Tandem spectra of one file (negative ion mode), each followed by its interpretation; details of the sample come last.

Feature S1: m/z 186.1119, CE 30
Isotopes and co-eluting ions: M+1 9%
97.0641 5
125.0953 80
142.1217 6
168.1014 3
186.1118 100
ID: Fragments: 142.1217 C8H16NO-, 125.0953 C8H13O-, 97.0641 C6H9O-. [M-H]- of C9H17NO3; best candidate, uncertain: 9-amino-9-oxononanoic acid, NC(=O)CCCCCCCC(=O)O. Class: Fatty Acyls. (p = 0.62). tR 1.5 min.
Ranked candidates for C9H17NO3 [M-H]-: 9-amino-9-oxononanoic acid, NC(=O)CCCCCCCC(=O)O, p=0.62 | 8-amino-2-methyl-8-oxooctanoic acid, CC(CCCCCC(N)=O)C(=O)O, p=0.04 | something else, p=0.34

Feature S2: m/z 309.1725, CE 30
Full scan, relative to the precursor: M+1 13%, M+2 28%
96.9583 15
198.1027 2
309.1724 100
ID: Ion formula probably C14H29O5S-. This scan alone may not settle the call. (p = 0.78). tR 1.1 min.

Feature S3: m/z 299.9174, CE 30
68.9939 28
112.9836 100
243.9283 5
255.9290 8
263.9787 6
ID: Reads as inorganic or metal-containing ion. (p = 0.80). tR 1.4 min.

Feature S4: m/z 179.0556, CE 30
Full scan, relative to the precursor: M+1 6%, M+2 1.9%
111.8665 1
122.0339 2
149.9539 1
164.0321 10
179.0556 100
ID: Ion C7H7N4O2-, likely [M-H]- of C7H8N4O2; structure open. This scan alone may not settle the call. (p = 0.83). tR 1.6 min.
Ranked candidates for C7H8N4O2 [M-H]-: Theophylline, Cn1c(=O)c2[nH]cnc2n(C)c1=O, p=0.19 | 1,9-dimethyl-7H-purine-6,8-dione, Cn1cnc2c([nH]c(=O)n2C)c1=O, p=0.07 | Paraxanthine, Cn1c(O)nc2ncn(C)c2c1=O, p=0.05 | 1,7-dimethyl-9H-purine-6,8-dione, Cn1cnc2[nH]c(=O)n(C)c2c1=O, p=0.03 | something else, p=0.66

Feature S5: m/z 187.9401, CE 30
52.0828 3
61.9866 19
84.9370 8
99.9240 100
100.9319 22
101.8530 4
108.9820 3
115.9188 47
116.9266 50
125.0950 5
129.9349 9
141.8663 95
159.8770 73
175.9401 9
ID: Reads as inorganic or metal-containing ion. (p = 0.80). tR 1.5 min.

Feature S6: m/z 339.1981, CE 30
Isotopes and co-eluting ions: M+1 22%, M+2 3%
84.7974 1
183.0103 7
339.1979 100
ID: Ion C19H31O3S-, likely [M-H]- of C19H32O3S; structure open. This scan alone may not settle the call. (p = 0.81). tR 1.3 min.

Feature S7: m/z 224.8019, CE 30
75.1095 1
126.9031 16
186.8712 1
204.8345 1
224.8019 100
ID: Reads as inorganic or metal-containing ion. (p = 0.65). tR 1.3 min.

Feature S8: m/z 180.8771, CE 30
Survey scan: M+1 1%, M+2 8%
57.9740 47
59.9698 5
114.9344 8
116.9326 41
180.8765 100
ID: Reads as inorganic or metal-containing ion. (p = 0.80). tR 1.1 min.

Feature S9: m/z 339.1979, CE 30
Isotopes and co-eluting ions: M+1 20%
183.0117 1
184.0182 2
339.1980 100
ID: Ion C19H31O3S-, likely [M-H]- of C19H32O3S; structure open. (p = 0.87). tR 1.3 min.

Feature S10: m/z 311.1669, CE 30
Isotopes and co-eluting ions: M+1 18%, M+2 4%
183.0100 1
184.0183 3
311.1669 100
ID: Ion C17H27O3S-, likely [M-H]- of C17H28O3S; structure open. Class: Benzene and substituted derivatives. This scan alone may not settle the call. (p = 0.93). tR 1.4 min.
Ranked candidates for C17H28O3S [M-H]-: 4-undecan-2-ylbenzenesulfonic acid, CCCCCCCCCC(C)c1ccc(S(=O)(=O)O)cc1, p=0.17 | something else, p=0.83

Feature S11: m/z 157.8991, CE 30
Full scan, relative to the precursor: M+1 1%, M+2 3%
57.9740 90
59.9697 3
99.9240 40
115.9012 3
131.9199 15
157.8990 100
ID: Reads as inorganic or metal-containing ion. (p = 0.80). tR 1.2 min.

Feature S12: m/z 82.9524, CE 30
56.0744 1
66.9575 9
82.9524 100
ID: Reads as inorganic or metal-containing ion. This scan alone may not settle the call. (p = 0.76). tR 1.7 min.

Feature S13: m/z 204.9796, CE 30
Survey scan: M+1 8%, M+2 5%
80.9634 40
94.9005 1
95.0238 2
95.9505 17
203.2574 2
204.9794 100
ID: Ion C6H5O6S-, likely [M-H]- of C6H6O6S; structure open. Class: Organic sulfuric acids and derivatives. This scan alone may not settle the call. (p = 0.91). tR 1.4 min.
Ranked candidates for C6H6O6S [M-H]-: Pyrogallol-2-O-sulfate, O=S(=O)(O)Oc1c(O)cccc1O, p=0.06 | 4-hydroxycatechol sulfate, O=S(=O)(O)Oc1cc(O)ccc1O, p=0.06 | Pyrogallol-1-O-sulphate, O=S(=O)(O)Oc1cccc(O)c1O, p=0.04 | (3,4-dihydroxyphenyl) hydrogen sulfate, O=S(=O)(O)Oc1ccc(O)c(O)c1 (in silico), p=0.03 | something else, p=0.81

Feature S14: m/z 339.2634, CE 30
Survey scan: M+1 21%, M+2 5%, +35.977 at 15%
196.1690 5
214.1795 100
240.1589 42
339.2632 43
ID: Fragments: 240.1589 C13H22NO3-, 214.1795 C12H24NO2-, 196.1690 C12H22NO-. Likely CUDA (internal standard), O=C(O)CCCCCCCCCCCNC(=O)NC1CCCCC1 or a close isomer (C19H36N2O3, [M-H]-). (p = 0.75). tR 1.2 min.
Ranked candidates for C19H36N2O3 [M-H]-: CUDA (internal standard), O=C(O)CCCCCCCCCCCNC(=O)NC1CCCCC1, p=0.75 | something else, p=0.25

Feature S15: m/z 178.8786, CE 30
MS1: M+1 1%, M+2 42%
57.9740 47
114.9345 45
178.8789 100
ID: Reads as inorganic or metal-containing ion. This scan alone may not settle the call. (p = 0.74). tR 1.1 min.

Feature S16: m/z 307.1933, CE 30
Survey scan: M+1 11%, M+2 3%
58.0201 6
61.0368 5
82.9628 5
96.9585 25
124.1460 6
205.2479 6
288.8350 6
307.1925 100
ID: Ion formula probably C15H31O4S-. This ion alone may not settle the call. tR 1.1 min.

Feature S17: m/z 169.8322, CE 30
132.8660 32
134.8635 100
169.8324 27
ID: Reads as inorganic or metal-containing ion. This scan alone may not settle the call. (p = 0.78). tR 1.4 min.

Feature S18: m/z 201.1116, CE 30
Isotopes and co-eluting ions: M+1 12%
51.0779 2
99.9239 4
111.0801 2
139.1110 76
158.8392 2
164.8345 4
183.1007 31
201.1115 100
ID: Main product ions: 183.1007 C10H15O3-, 139.1110 C9H15O-. [M-H]- of C10H18O4, probably Sebacic acid, O=C(O)CCCCCCCCC(=O)O. Class: Fatty Acyls. (p = 0.81). tR 1.5 min.
Ranked candidates for C10H18O4 [M-H]-: Sebacic acid, O=C(O)CCCCCCCCC(=O)O, p=0.81 | something else, p=0.19

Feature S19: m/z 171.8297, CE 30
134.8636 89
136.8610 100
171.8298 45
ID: Reads as inorganic or metal-containing ion. This scan alone may not settle the call. (p = 0.78). tR 2.0 min.

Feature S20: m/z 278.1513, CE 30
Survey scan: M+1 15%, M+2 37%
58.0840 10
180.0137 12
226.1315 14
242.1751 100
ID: Ion formula probably C13H25ClNO3-. This scan alone may not settle the call. (p = 0.82). tR 1.4 min.

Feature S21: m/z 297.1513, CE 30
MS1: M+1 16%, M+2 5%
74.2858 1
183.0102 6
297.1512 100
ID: Ion C16H25O3S-, likely [M-H]- of C16H26O3S; structure open. Class: Benzene and substituted derivatives. This scan alone may not settle the call. (p = 0.93). tR 1.4 min.
Ranked candidates for C16H26O3S [M-H]-: 4-decan-3-ylbenzenesulfonic acid, CCCCCCCC(CC)c1ccc(S(=O)(=O)O)cc1, p=0.17 | 4-decan-2-ylbenzenesulfonic acid, CCCCCCCCC(C)c1ccc(S(=O)(=O)O)cc1, p=0.06 | 4-decylbenzenesulfonic acid, CCCCCCCCCCc1ccc(S(=O)(=O)O)cc1, p=0.04 | 4-decan-5-ylbenzenesulfonic acid, CCCCCC(CCCC)c1ccc(S(=O)(=O)O)cc1, p=0.04 | C10-LAS, CCCCCCC(CCC)c1ccc(S(=O)(=O)O)cc1, p=0.03 | something else, p=0.66

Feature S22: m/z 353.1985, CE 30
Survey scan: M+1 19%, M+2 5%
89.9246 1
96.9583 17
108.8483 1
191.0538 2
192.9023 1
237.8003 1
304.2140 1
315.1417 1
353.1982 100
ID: Main product ions: 191.0538 C7H11O6-, 96.9583 HO4S-. Ion formula probably C16H33O6S-. (p = 0.72). tR 1.2 min.

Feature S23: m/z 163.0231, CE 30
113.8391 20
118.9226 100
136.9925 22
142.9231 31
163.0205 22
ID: Reads as inorganic or metal-containing ion. (p = 0.65) The spectrum may be mixed. tR 1.5 min.

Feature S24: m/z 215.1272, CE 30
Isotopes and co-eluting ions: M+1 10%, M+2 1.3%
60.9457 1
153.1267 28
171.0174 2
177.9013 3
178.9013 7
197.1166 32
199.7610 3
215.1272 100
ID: Main product ions: 197.1166 C11H17O3-, 153.1267 C10H17O-. Ion C11H19O4-, likely [M-H]- of C11H20O4; structure open. Class: Fatty Acyls. (p = 0.98). tR 1.4 min.
Ranked candidates for C11H20O4 [M-H]-: Undecanedioic acid, O=C(O)CCCCCCCCCC(=O)O, p=0.28 | something else, p=0.72

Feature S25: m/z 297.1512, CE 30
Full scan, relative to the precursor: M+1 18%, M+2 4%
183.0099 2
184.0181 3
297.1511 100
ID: [M-H]- of C16H26O3S; a weak lead is 4-decan-3-ylbenzenesulfonic acid, CCCCCCCC(CC)c1ccc(S(=O)(=O)O)cc1 or something close to it. Class: Benzene and substituted derivatives. (p = 0.51). tR 1.4 min.
Ranked candidates for C16H26O3S [M-H]-: 4-decan-2-ylbenzenesulfonic acid, CCCCCCCCC(C)c1ccc(S(=O)(=O)O)cc1, p=0.23 | 4-decan-3-ylbenzenesulfonic acid, CCCCCCCC(CC)c1ccc(S(=O)(=O)O)cc1, p=0.06 | C10-LAS, CCCCCCC(CCC)c1ccc(S(=O)(=O)O)cc1, p=0.04 | 4-decan-5-ylbenzenesulfonic acid, CCCCCC(CCCC)c1ccc(S(=O)(=O)O)cc1, p=0.04 | something else, p=0.63

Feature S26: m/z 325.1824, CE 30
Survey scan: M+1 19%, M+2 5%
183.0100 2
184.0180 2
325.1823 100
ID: [M-H]- of C18H30O3S; a weak lead is 4-dodecan-2-ylbenzenesulfonic acid, CCCCCCCCCCC(C)c1ccc(S(=O)(=O)O)cc1 or something close to it. Class: Benzene and substituted derivatives. (p = 0.52). tR 1.4 min.
Ranked candidates for C18H30O3S [M-H]-: 4-dodecan-2-ylbenzenesulfonic acid, CCCCCCCCCCC(C)c1ccc(S(=O)(=O)O)cc1, p=0.38 | 4-dodecan-3-ylbenzenesulfonic acid, CCCCCCCCCC(CC)c1ccc(S(=O)(=O)O)cc1, p=0.10 | something else, p=0.52

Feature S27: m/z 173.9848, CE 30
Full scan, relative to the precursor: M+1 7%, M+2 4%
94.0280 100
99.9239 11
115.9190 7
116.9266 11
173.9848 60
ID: Ion C5H4NO4S-, likely [M-H]- of C5H5NO4S; structure open. This scan alone may not settle the call. (p = 0.71). tR 1.3 min.

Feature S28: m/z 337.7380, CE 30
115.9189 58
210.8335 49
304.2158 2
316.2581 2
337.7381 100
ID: Reads as inorganic or metal-containing ion. (p = 0.80). tR 1.3 min.

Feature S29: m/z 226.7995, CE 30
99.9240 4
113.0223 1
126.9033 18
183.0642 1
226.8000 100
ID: Reads as inorganic or metal-containing ion. (p = 0.65). tR 1.3 min.

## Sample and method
Source: Homo sapiens
Instrument: Thermo Q Exactive Plus Orbitrap
Method: HILIC, negative mode
Material: jejunum lumen supernatant
Time: time point 1
Sample metadata: factor: Time point 1
Study: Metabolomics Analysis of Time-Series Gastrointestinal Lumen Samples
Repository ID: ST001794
